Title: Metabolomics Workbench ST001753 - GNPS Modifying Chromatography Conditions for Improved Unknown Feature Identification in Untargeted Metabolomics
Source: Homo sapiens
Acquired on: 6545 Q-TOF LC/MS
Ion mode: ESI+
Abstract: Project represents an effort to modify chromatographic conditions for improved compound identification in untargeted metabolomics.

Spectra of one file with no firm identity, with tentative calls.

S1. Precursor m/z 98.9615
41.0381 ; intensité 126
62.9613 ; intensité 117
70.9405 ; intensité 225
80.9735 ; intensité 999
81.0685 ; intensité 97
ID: Reads as inorganic or metal-containing ion. Estimated probability 0.80.

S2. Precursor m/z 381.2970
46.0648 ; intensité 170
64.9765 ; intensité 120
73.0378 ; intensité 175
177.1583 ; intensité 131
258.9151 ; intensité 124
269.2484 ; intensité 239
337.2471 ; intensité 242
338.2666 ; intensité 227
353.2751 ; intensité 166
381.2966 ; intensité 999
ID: By mass alone: 46.0648 C2H8N+.

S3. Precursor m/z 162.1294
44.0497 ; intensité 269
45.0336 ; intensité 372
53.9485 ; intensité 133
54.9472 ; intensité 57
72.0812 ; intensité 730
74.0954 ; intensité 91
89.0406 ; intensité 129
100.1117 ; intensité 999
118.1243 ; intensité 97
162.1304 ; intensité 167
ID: By mass alone: 100.1117 C6H14N+, 74.0954 C4H12N+, 44.0497 C2H6N+.
